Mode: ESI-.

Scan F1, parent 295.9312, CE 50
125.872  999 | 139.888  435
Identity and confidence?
Likely inorganic or metal-containing ion. Estimated probability 0.80.

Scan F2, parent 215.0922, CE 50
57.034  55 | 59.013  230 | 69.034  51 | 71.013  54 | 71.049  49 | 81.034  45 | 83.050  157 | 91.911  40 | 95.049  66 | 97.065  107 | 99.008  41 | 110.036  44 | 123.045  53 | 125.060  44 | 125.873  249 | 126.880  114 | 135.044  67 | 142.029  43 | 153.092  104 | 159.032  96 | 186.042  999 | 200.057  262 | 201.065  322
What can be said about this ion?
Ion formula probably C10H15O5-. Some main peaks are unassigned, so the spectrum may be mixed.

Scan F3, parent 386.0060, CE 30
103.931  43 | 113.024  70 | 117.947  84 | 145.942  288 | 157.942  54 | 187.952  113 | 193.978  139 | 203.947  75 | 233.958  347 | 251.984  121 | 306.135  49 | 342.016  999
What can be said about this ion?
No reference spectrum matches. Formula: undetermined. Losses from the precursor: CO2 to 342.016. By mass alone: 113.024 C5H5O3-.

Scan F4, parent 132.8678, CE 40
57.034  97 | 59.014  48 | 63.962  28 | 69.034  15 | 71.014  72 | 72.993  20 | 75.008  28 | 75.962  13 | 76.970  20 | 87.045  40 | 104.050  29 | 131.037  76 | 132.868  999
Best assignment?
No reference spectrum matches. Formula: undetermined.

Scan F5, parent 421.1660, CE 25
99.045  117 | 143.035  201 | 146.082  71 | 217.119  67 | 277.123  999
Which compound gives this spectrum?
Ion formula probably C17H29N2O8S-. Estimated probability 0.69.
Peak formulas, by exact mass: m/z 277.123 C11H21N2O4S-; m/z 217.119 C9H17N2O4-; m/z 146.082 C6H12NO3-; m/z 143.035 C6H7O4-; m/z 99.045 C5H7O2-

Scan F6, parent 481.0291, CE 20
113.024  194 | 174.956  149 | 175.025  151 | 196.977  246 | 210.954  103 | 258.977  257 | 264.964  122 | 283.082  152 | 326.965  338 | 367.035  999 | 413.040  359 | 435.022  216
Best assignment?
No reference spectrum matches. Formula: undetermined. Losses from the precursor: CH2O2 to 435.022. By mass alone: 113.024 C5H5O3-. Possible markers: 113.024 (hexuronic acid or hexose fragment).

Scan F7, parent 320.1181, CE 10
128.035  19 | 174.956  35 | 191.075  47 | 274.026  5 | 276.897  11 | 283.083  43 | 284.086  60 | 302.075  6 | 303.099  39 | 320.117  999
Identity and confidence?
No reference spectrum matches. Formula: undetermined. Losses from the precursor: C5H7NO3 to 191.075. By mass alone: 128.035 C5H6NO3-.

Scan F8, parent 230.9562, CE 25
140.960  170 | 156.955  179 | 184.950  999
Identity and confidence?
Likely inorganic or metal-containing ion. Estimated probability 0.80.

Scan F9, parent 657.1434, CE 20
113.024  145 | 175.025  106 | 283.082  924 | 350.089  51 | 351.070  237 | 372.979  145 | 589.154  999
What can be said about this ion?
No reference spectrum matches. Formula candidates: C24H34O19P- 0.36; C26H29N2O18- 0.11. By mass alone: 113.024 C5H5O3-.

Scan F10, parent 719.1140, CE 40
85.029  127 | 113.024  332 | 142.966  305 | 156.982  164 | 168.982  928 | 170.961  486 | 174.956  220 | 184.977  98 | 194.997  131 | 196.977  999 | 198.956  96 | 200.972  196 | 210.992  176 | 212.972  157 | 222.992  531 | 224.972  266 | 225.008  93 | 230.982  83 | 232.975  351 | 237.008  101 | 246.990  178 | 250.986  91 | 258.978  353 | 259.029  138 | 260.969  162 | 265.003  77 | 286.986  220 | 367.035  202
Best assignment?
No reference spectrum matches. Formula candidates: C28H31O20S- 0.66. If right, neutral C28H32O20S, [M-H]-. Under C28H31O20S-: main product ions: 286.986 C10H7O8S-, 265.003 C8H9O8S-, 260.969 C8H5O8S-, 258.978 C5H7O10S-, 250.986 C7H7O8S-, 232.975 C7H5O7S-, 230.982 C4H7O9S-, 225.008 C6H9O7S-, 212.972 C4H5O8S-, 210.992 C5H7O7S-, 200.972 C3H5O8S-, 198.956 C3H3O8S-, 196.977 C4H5O7S-, 194.997 C5H7O6S-, 184.977 C3H5O7S-, 174.956 CH3O8S-, 170.961 C2H3O7S-, 168.982 C3H5O6S-, 156.982 C2H5O6S-, 142.966 CH3O6S-, 113.024 C5H5O3-, 85.029 C4H5O2-.

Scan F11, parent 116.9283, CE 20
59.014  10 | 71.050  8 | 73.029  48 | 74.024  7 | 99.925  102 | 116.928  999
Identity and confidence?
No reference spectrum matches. Formula: undetermined.

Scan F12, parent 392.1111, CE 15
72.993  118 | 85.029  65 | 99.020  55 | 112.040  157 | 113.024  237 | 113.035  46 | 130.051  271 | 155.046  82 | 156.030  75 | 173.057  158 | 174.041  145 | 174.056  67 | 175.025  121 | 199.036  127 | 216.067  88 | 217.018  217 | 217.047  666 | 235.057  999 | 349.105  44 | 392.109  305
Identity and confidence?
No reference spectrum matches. Formula candidates: C17H18N3O8- 0.47. By mass alone: 130.051 C5H8NO3-, 113.024 C5H5O3-, 112.040 C5H6NO2-, 85.029 C4H5O2-, 72.993 C2HO3-. Possible markers: 113.024 (hexuronic acid or hexose fragment).

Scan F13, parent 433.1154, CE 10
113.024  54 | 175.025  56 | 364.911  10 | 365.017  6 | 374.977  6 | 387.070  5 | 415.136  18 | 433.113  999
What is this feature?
Ion formula probably C21H21O10-. Estimated probability 0.83.
Peak formulas, by exact mass: m/z 433.113 C21H21O10- (precursor); m/z 387.070 C19H15O9- (C2H6O lost); m/z 175.025 C6H7O6-; m/z 113.024 C5H5O3-

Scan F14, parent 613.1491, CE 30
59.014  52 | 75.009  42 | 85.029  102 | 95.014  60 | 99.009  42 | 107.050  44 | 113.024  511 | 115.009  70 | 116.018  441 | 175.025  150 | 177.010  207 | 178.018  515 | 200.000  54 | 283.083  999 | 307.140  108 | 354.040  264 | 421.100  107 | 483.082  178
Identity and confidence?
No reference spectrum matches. Formula: undetermined. By mass alone: 113.024 C5H5O3-, 95.014 C5H3O2-, 85.029 C4H5O2-, 59.014 C2H3O2-. Possible markers: 113.024 (hexuronic acid or hexose fragment).

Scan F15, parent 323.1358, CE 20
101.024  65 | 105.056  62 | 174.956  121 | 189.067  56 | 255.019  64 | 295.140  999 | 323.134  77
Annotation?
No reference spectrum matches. Formula candidates: C14H19N4O5- 0.27. Losses from the precursor: CO to 295.140. By mass alone: 105.056 C4H9O3-, 101.024 C4H5O3-.

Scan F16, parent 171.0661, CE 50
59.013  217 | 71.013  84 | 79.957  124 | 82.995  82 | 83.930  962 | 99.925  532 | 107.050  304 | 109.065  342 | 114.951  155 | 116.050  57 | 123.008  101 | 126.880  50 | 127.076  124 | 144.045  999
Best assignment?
Ion C8H11O4-, likely [M-H]- of C8H12O4; structure open. Some main peaks are unassigned, so the spectrum may be mixed.

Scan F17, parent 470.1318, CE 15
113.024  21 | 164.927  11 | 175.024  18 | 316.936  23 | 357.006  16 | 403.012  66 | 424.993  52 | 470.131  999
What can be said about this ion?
Ion formula probably C20H24NO12-. This scan alone may not settle the call.

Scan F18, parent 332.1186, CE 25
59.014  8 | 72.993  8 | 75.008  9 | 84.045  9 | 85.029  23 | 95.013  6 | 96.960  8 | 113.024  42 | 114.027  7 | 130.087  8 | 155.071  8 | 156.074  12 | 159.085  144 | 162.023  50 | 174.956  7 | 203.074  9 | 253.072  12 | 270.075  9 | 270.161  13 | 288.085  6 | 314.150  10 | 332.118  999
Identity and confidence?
Ion C14H22NO6S-, likely [M-H]- of C14H23NO6S; structure open. Likely class: Carboxylic acids and derivatives. Estimated probability 0.87.
Chance of each structure for C14H23NO6S [M-H]-: CC(=O)NC(CSC1CC(=O)OC1CCCCCO)C(=O)O 0.17; something else 0.83
Peak formulas, by exact mass: m/z 332.118 C14H22NO6S- (precursor); m/z 253.072 C12H13O6- (C2H9NS lost); m/z 203.074 C9H15O3S-; m/z 162.023 C5H8NO3S-; m/z 159.085 C8H15OS-; m/z 155.071 C8H11O3-; m/z 130.087 C6H12NO2-; m/z 113.024 C5H5O3-; m/z 96.960 HO4S-; m/z 95.013 C5H3O2-; m/z 85.029 C4H5O2-; m/z 84.045 C4H6NO-; m/z 75.008 C2H3O3-; m/z 72.993 C2HO3-; m/z 59.014 C2H3O2-

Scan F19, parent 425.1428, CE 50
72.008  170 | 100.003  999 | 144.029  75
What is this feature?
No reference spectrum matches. Formula candidates: C15H25N2O12- 0.48. By mass alone: 100.003 C3H2NO3-, 72.008 C2H2NO2-.

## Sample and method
Organism listed for the study: Homo sapiens
Title: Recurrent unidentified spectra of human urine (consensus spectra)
